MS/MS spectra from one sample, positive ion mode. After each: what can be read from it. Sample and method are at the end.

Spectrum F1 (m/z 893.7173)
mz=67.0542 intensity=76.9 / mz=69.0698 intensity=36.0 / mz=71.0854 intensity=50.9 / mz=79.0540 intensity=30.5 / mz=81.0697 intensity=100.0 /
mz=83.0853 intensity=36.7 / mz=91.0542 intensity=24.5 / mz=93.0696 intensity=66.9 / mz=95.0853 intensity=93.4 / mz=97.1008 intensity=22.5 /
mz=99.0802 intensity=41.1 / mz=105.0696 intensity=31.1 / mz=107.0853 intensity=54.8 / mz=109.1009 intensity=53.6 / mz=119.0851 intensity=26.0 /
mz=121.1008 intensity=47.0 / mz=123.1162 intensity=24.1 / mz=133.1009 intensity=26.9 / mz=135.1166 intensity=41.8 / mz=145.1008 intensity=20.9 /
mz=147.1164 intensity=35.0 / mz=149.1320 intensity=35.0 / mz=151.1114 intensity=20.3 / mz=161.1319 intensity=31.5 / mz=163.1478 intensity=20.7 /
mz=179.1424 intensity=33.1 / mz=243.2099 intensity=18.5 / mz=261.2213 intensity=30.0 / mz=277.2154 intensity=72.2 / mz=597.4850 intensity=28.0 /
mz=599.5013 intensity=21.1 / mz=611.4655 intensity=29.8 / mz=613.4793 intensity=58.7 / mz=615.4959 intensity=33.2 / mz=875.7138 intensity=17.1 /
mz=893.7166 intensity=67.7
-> Best ion formula, uncertain: C55H98NaO7+. Retention 666 s.
Peaks: 67.0542: C5H7+; 69.0698: C5H9+; 71.0854: C5H11+; 79.0540: C6H7+; 81.0697: C6H9+; 83.0853: C6H11+; 91.0542: C7H7+; 93.0696: C7H9+; 95.0853: C7H11+; 97.1008: C7H13+; 99.0802: C6H11O+; 105.0696: C8H9+; 107.0853: C8H11+; 109.1009: C8H13+; 119.0851: C9H11+; 121.1008: C9H13+; 123.1162: C9H15+; 133.1009: C10H13+; 135.1166: C10H15+; 145.1008: C11H13+; 147.1164: C11H15+; 149.1320: C11H17+; 151.1114: C10H15O+; 161.1319: C12H17+; 163.1478: C12H19+; 179.1424: C12H19O+; 243.2099: C18H27+; 261.2213: C18H29O+; 277.2154: C18H29O2+; 611.4655: C39H63O5+; 893.7166: C55H98NaO7+ precursor

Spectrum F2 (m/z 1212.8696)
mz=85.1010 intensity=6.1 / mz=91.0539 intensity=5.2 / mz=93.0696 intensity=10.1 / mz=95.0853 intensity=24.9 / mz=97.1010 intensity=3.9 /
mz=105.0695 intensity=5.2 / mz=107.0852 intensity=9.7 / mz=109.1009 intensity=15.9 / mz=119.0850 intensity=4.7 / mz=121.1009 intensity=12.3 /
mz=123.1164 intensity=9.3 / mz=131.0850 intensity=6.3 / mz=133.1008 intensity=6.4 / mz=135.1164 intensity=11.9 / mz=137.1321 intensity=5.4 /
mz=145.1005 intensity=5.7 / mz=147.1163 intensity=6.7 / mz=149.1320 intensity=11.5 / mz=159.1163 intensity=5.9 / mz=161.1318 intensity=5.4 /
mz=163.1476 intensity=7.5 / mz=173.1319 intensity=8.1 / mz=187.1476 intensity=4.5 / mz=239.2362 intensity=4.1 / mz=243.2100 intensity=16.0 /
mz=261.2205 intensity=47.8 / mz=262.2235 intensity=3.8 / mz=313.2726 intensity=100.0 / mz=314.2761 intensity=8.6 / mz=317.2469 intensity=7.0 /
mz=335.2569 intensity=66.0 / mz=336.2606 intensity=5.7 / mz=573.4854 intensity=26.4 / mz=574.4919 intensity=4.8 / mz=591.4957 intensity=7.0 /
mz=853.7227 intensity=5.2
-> Tentatively CCCCCCCCCCCCCCCCCC(=O)OC1C(O)C(CO)OC(OC2OC(CO)C(O)C(O)C2OS(=O)(=O)O)C1OC(=O)C(C)CC(C)CC(C)CC(C)CC(C)CC(C)C(O)CCCCCCCCCCCCCCC or a related isomer (C64H122O17S, [M+NH4]+). (p = 0.51). Retention 664 s.
Peaks: 85.1010: C6H13+; 91.0539: C7H7+; 93.0696: C7H9+; 95.0853: C7H11+; 105.0695: C8H9+; 107.0852: C8H11+; 109.1009: C8H13+; 119.0850: C9H11+; 121.1009: C9H13+; 123.1164: C9H15+; 131.0850: C10H11+; 133.1008: C10H13+; 135.1164: C10H15+; 137.1321: C10H17+; 145.1005: C11H13+; 147.1163: C11H15+; 149.1320: C11H17+; 159.1163: C12H15+; 161.1318: C12H17+; 163.1476: C12H19+; 173.1319: C13H17+; 187.1476: C14H19+; 239.2362: C16H31O+; 243.2100: C18H27+; 261.2205: C18H29O+; 313.2726: C19H37O3+; 317.2469: C21H33O2+; 335.2569: C21H35O3+

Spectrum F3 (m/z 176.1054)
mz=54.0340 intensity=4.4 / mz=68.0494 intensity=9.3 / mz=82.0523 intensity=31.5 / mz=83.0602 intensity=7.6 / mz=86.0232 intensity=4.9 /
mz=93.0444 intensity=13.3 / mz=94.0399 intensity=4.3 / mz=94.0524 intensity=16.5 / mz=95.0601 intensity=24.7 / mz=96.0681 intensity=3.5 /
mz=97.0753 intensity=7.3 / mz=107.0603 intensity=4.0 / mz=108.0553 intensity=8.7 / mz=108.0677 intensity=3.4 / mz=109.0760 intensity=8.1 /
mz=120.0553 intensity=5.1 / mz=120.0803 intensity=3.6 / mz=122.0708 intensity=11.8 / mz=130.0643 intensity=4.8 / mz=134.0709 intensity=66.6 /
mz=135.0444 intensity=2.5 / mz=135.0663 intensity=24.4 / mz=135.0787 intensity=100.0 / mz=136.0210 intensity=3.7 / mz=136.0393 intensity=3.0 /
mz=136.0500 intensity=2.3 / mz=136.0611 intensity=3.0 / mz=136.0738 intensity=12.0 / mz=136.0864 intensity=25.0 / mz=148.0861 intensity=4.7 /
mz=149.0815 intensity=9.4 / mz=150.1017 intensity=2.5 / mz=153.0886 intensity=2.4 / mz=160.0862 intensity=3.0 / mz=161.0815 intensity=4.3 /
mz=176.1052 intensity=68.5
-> Low-mass fragments fit 149.0815 C7H9N4+, 136.0864 C7H10N3+, 135.0663 C6H7N4+, 134.0709 C7H8N3+, 122.0708 C6H8N3+, 120.0553 C6H6N3+, 109.0760 C6H9N2+, 108.0553 C5H6N3+, 68.0494 C4H6N+. Retention 673 s.

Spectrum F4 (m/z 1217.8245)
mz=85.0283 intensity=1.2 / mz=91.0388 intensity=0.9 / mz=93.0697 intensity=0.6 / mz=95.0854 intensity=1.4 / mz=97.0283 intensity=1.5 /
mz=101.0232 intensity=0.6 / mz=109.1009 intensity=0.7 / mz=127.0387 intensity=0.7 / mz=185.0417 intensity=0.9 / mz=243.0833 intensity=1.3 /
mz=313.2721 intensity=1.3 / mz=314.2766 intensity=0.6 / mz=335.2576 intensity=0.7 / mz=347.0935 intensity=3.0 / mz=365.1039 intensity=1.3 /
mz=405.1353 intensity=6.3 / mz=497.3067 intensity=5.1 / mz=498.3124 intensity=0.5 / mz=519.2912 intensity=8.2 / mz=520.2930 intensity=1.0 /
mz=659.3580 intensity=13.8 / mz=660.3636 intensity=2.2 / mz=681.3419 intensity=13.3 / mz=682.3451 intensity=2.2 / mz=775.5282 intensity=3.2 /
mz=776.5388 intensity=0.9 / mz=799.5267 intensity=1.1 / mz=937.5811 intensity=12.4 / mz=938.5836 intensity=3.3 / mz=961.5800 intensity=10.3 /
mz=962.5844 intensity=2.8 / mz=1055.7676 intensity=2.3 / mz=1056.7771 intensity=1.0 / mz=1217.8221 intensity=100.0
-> Best ion formula, uncertain: C64H122NaO17S+. This ion alone may not settle the call. Retention 664 s.

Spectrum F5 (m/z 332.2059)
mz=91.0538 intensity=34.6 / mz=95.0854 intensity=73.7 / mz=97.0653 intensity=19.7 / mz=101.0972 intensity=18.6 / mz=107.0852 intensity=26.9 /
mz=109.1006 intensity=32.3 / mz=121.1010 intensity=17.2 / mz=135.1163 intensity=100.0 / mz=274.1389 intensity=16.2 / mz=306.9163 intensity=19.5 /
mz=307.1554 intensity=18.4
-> Likely formula C16H26O6 ([M+NH4]+, ion C16H30NO6+). (p = 0.73). Retention 671 s.
Peaks: 91.0538: C7H7+; 95.0854: C7H11+; 97.0653: C6H9O+; 107.0852: C8H11+; 109.1006: C8H13+; 121.1010: C9H13+; 135.1163: C10H15+

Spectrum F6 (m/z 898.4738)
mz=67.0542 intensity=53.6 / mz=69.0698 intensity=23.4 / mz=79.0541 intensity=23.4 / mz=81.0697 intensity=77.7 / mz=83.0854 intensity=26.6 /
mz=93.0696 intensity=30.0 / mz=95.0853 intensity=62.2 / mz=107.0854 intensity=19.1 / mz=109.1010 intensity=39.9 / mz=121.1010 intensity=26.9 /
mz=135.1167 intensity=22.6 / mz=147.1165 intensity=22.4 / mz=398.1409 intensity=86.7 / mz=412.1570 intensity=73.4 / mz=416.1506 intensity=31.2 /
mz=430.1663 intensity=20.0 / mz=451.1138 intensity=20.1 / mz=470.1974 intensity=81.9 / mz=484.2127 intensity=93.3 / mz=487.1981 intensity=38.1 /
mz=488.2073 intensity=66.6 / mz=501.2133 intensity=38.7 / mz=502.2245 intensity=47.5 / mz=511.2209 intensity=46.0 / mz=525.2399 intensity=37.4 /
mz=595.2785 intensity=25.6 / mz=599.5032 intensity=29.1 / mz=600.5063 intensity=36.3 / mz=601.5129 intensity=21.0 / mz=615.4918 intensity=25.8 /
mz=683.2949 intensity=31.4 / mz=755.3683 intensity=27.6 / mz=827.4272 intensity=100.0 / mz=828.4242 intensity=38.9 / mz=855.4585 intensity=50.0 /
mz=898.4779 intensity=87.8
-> Low-mass fragments fit 147.1165 C11H15+, 135.1167 C10H15+, 121.1010 C9H13+, 109.1010 C8H13+, 107.0854 C8H11+, 95.0853 C7H11+, 93.0696 C7H9+, 83.0854 C6H11+, 81.0697 C6H9+, 79.0541 C6H7+, 69.0698 C5H9+, 67.0542 C5H7+. Retention 663 s.

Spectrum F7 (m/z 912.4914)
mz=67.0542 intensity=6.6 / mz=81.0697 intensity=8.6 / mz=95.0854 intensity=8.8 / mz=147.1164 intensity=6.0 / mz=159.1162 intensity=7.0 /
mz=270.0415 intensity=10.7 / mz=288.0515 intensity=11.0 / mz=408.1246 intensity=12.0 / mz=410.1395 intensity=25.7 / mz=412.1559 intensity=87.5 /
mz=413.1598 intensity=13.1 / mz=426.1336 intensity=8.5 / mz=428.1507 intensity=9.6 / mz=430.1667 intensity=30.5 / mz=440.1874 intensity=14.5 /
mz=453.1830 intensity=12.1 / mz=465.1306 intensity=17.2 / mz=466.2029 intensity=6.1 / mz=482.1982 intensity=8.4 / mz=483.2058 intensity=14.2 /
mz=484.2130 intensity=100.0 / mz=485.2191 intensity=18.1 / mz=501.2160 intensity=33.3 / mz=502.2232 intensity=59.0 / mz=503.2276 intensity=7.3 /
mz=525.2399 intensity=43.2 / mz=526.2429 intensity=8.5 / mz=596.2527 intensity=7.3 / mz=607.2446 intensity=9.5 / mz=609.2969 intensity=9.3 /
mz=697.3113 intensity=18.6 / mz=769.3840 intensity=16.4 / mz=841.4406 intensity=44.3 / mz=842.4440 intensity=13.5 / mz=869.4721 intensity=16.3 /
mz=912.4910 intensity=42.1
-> Low-mass fragments fit 159.1162 C12H15+, 147.1164 C11H15+, 95.0854 C7H11+, 81.0697 C6H9+, 67.0542 C5H7+. Retention 670 s.

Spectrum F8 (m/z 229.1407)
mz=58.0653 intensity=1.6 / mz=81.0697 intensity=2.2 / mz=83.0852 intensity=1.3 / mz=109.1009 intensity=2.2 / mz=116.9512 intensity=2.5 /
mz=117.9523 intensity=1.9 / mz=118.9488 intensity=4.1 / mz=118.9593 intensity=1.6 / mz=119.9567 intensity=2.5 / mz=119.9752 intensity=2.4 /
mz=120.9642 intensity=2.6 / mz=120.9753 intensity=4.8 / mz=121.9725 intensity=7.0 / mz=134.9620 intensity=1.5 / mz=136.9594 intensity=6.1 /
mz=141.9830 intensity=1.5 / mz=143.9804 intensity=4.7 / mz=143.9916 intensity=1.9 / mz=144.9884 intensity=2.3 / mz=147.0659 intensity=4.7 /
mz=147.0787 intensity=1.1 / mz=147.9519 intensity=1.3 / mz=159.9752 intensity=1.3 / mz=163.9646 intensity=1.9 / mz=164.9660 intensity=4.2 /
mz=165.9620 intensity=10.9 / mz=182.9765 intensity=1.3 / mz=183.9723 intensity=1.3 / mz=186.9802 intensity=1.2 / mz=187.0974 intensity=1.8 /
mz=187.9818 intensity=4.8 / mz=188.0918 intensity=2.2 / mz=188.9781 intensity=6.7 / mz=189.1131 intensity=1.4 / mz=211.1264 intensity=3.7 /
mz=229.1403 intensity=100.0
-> Low-mass fragments fit 58.0653 C3H8N+. Retention 666 s.

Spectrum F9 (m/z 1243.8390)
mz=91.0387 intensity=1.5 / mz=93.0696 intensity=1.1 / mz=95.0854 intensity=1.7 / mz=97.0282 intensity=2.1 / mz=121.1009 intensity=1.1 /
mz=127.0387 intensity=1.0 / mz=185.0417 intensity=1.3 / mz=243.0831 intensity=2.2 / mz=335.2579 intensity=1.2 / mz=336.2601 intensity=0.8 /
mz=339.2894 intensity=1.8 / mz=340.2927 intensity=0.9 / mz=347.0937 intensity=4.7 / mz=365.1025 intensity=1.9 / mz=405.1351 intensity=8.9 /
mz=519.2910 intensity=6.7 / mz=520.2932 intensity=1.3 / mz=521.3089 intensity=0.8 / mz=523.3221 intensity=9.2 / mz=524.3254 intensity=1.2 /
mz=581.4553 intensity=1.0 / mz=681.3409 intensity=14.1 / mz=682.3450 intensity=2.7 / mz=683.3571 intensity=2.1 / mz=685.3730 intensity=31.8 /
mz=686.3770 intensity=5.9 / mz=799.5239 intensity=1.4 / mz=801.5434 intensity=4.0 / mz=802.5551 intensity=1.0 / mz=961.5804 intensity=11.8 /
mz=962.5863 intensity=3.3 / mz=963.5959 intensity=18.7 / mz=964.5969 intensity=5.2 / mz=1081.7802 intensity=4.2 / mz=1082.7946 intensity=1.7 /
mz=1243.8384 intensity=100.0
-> Low-mass fragments fit 97.0282 C5H5O2+, 95.0854 C7H11+. Retention 666 s.

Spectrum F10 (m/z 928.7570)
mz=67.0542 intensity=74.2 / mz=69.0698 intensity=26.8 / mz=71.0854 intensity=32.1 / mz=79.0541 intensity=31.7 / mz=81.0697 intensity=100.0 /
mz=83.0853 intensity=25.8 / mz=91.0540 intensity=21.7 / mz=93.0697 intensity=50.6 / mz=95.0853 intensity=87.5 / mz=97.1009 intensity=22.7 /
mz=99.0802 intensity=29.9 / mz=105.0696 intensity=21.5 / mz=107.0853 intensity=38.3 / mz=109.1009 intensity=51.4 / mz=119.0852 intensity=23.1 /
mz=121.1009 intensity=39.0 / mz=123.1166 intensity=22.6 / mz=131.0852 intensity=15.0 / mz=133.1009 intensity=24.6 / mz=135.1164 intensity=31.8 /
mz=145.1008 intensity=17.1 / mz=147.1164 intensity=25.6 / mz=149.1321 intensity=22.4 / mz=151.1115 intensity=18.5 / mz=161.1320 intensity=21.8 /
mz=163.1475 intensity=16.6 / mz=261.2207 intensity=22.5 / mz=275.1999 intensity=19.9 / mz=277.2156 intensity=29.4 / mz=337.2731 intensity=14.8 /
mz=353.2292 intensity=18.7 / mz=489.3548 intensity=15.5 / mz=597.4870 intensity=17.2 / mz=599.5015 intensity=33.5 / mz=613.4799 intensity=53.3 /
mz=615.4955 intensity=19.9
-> Best ion formula, uncertain: C57H102NO8+. Retention 669 s.
Peaks: 67.0542: C5H7+; 69.0698: C5H9+; 71.0854: C5H11+; 79.0541: C6H7+; 81.0697: C6H9+; 83.0853: C6H11+; 91.0540: C7H7+; 93.0697: C7H9+; 95.0853: C7H11+; 97.1009: C7H13+; 99.0802: C6H11O+; 105.0696: C8H9+; 107.0853: C8H11+; 109.1009: C8H13+; 119.0852: C9H11+; 121.1009: C9H13+; 123.1166: C9H15+; 131.0852: C10H11+; 133.1009: C10H13+; 135.1164: C10H15+; 145.1008: C11H13+; 147.1164: C11H15+; 149.1321: C11H17+; 151.1115: C10H15O+; 161.1320: C12H17+; 163.1475: C12H19+; 261.2207: C18H29O+; 275.1999: C18H27O2+; 277.2156: C18H29O2+; 337.2731: C21H37O3+; 489.3548: C30H49O5+; 597.4870: C39H65O4+; 599.5015: C39H67O4+; 613.4799: C39H65O5+; 615.4955: C39H67O5+

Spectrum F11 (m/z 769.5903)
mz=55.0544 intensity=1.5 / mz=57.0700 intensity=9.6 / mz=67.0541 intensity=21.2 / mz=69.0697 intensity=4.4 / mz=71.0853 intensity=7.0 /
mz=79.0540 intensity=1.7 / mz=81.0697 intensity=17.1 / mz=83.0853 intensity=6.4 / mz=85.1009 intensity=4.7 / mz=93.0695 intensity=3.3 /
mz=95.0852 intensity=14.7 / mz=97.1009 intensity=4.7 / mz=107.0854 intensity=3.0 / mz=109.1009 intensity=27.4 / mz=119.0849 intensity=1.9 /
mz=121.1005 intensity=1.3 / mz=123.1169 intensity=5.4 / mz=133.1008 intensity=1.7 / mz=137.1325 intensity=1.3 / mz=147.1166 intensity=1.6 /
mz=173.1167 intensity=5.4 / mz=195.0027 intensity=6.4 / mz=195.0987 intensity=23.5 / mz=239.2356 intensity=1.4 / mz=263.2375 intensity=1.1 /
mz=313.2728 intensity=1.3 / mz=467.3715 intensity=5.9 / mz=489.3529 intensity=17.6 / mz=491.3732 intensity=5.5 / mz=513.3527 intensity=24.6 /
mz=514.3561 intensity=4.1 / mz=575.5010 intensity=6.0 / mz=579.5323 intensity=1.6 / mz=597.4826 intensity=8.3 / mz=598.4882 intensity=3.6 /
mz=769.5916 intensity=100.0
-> Best ion formula, uncertain: C46H82NaO7+. Retention 665 s.
Peaks: 55.0544: C4H7+; 57.0700: C4H9+; 67.0541: C5H7+; 69.0697: C5H9+; 71.0853: C5H11+; 79.0540: C6H7+; 81.0697: C6H9+; 83.0853: C6H11+; 85.1009: C6H13+; 93.0695: C7H9+; 95.0852: C7H11+; 97.1009: C7H13+; 107.0854: C8H11+; 109.1009: C8H13+; 119.0849: C9H11+; 121.1005: C9H13+; 123.1169: C9H15+; 133.1008: C10H13+; 137.1325: C10H17+; 147.1166: C11H15+; 173.1167: C9H17O3+; 195.0987: C9H16NaO3+; 239.2356: C16H31O+; 313.2728: C19H37O3+; 467.3715: C28H51O5+; 489.3529: C28H50NaO5+; 491.3732: C30H51O5+; 513.3527: C30H50NaO5+; 597.4826: C37H66NaO4+; 769.5916: C46H82NaO7+ precursor

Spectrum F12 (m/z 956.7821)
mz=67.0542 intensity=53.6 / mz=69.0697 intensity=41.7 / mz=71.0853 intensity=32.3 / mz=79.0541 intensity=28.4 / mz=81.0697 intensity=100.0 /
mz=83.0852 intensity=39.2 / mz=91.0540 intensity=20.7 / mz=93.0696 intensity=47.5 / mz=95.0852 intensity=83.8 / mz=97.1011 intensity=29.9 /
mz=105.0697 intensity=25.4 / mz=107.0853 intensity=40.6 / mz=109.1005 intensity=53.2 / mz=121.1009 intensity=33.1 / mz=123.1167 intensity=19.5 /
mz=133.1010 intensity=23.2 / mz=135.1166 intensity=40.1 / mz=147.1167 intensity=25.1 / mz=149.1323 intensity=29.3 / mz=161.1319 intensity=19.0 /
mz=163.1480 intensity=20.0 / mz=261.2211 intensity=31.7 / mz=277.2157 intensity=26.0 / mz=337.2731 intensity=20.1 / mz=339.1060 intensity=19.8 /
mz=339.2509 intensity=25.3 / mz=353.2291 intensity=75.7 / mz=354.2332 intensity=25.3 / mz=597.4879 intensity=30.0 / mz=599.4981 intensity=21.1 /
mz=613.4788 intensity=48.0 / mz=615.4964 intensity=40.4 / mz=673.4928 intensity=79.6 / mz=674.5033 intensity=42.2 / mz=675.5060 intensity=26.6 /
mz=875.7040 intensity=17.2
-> Best ion formula, uncertain: C57H107NNaO8+. This ion alone may not settle the call. (p = 0.90). Retention 662 s.
Peaks: 67.0542: C5H7+; 69.0697: C5H9+; 71.0853: C5H11+; 79.0541: C6H7+; 81.0697: C6H9+; 83.0852: C6H11+; 91.0540: C7H7+; 93.0696: C7H9+; 95.0852: C7H11+; 97.1011: C7H13+; 105.0697: C8H9+; 107.0853: C8H11+; 109.1005: C8H13+; 121.1009: C9H13+; 123.1167: C9H15+; 133.1010: C10H13+; 135.1166: C10H15+; 147.1167: C11H15+; 149.1323: C11H17+; 161.1319: C12H17+; 163.1480: C12H19+; 261.2211: C18H29O+; 277.2157: C18H29O2+; 337.2731: C21H37O3+; 339.2509: C20H35O4+; 353.2291: C18H34NaO5+; 599.4981: C37H68NaO4+; 613.4788: C37H66NaO5+

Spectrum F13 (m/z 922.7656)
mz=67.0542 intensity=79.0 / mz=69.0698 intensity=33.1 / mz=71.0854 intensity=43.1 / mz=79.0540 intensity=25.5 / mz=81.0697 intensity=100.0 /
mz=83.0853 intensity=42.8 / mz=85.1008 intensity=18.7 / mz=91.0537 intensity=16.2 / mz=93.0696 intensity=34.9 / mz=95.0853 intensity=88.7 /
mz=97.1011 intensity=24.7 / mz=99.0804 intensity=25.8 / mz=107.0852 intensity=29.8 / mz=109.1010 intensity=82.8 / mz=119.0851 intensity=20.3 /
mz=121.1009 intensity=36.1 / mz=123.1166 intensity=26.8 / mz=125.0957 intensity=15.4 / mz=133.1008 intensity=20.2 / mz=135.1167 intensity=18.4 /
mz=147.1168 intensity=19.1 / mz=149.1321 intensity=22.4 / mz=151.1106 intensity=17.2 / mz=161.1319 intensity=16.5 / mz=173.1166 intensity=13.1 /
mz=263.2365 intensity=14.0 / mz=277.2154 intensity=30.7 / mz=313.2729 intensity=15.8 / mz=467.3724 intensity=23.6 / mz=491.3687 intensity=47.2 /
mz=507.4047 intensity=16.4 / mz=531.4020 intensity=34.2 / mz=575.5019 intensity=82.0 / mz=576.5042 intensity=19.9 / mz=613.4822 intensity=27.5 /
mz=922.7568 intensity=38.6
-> Best ion formula, uncertain: C55H104NO9+. Retention 671 s.
Peaks: 67.0542: C5H7+; 69.0698: C5H9+; 71.0854: C5H11+; 79.0540: C6H7+; 81.0697: C6H9+; 83.0853: C6H11+; 85.1008: C6H13+; 91.0537: C7H7+; 93.0696: C7H9+; 95.0853: C7H11+; 97.1011: C7H13+; 99.0804: C6H11O+; 107.0852: C8H11+; 109.1010: C8H13+; 119.0851: C9H11+; 121.1009: C9H13+; 123.1166: C9H15+; 125.0957: C8H13O+; 133.1008: C10H13+; 135.1167: C10H15+; 147.1168: C11H15+; 149.1321: C11H17+; 151.1106: C10H15O+; 161.1319: C12H17+; 173.1166: C9H17O3+; 263.2365: C18H31O+; 277.2154: C18H29O2+; 313.2729: C19H37O3+; 467.3724: C28H51O5+; 507.4047: C31H55O5+; 575.5019: C37H67O4+

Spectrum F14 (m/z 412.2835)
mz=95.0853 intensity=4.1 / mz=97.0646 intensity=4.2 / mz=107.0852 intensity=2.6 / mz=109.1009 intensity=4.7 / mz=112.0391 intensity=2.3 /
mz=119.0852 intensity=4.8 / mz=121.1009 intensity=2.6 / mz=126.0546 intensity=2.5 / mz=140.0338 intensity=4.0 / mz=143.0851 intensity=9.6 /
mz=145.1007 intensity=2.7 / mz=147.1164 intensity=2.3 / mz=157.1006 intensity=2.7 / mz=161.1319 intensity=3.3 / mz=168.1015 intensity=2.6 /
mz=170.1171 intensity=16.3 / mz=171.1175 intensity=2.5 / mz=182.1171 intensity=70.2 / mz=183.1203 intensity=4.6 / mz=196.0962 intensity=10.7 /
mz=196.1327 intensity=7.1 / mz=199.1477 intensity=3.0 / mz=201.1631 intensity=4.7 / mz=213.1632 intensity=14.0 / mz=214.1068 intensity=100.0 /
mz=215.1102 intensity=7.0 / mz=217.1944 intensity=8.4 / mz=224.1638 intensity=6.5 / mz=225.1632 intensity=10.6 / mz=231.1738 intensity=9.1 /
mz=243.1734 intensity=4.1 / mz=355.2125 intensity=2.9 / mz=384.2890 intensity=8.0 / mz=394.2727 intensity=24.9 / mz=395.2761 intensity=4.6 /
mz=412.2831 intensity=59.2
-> Composition C26H38NO3+; not identified further. (p = 0.99). Retention 669 s.
Peaks: 95.0853: C7H11+; 97.0646: C6H9O+; 109.1009: C8H13+; 119.0852: C9H11+; 140.0338: C6H6NO3+; 143.0851: C11H11+; 170.1171: C9H16NO2+; 182.1171: C10H16NO2+; 196.0962: C10H14NO3+; 196.1327: C11H18NO2+; 201.1631: C15H21+; 213.1632: C16H21+; 217.1944: C16H25+; 224.1638: C13H22NO2+; 225.1632: C17H21+; 231.1738: C16H23O+; 243.1734: C17H23O+; 384.2890: C25H38NO2+; 394.2727: C26H36NO2+; 412.2831: C26H38NO3+ precursor

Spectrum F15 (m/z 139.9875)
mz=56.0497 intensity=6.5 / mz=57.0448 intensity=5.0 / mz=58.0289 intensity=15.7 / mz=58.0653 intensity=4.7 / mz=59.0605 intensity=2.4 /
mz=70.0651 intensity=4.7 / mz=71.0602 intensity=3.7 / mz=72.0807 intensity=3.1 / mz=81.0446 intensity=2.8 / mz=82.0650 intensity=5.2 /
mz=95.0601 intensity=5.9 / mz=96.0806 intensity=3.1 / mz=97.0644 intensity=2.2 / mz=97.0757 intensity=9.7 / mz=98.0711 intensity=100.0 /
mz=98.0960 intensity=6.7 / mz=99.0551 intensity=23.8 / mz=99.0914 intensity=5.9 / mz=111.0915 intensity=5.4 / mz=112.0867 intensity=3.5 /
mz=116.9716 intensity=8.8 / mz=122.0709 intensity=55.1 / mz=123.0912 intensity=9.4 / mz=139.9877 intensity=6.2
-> Unknown. Retention 672 s.

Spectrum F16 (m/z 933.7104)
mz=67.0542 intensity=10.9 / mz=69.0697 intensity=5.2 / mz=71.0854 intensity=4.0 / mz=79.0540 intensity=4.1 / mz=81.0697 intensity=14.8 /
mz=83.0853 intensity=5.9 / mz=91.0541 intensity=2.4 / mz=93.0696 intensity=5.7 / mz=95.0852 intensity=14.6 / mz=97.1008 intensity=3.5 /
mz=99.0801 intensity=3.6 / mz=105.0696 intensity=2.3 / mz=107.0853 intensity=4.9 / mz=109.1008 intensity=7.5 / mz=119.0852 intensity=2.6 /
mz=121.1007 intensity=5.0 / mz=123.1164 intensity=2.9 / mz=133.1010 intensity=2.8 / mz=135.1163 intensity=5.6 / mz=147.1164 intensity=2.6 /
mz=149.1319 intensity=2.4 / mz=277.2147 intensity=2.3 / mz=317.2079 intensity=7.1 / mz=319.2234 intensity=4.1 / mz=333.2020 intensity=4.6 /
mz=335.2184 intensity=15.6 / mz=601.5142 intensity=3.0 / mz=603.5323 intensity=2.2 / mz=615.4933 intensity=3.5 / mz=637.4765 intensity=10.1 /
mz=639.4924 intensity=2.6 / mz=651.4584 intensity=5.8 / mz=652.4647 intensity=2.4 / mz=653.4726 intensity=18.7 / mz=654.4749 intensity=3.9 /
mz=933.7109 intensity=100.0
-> Best ion formula, uncertain: C57H98NaO8+. Retention 671 s.
Peaks: 67.0542: C5H7+; 69.0697: C5H9+; 71.0854: C5H11+; 79.0540: C6H7+; 81.0697: C6H9+; 83.0853: C6H11+; 91.0541: C7H7+; 93.0696: C7H9+; 95.0852: C7H11+; 97.1008: C7H13+; 99.0801: C6H11O+; 105.0696: C8H9+; 107.0853: C8H11+; 109.1008: C8H13+; 119.0852: C9H11+; 121.1007: C9H13+; 123.1164: C9H15+; 133.1010: C10H13+; 135.1163: C10H15+; 147.1164: C11H15+; 149.1319: C11H17+; 277.2147: C18H29O2+; 317.2079: C18H30NaO3+; 319.2234: C18H32NaO3+; 333.2020: C18H30NaO4+; 335.2184: C18H32NaO4+; 601.5142: C37H70NaO4+; 615.4933: C37H68NaO5+; 637.4765: C39H66NaO5+; 639.4924: C39H68NaO5+; 653.4726: C39H66NaO6+; 933.7109: C57H98NaO8+ precursor

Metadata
Mass spectrometer: Q Exactive
Preparation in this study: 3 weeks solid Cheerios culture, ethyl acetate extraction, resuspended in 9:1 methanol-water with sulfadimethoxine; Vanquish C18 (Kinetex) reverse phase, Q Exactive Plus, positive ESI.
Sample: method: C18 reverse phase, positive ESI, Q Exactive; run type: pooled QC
Data set: Chemical and Genetic Fungal Diversity
Keywords: LCMS, ALTERNARIA
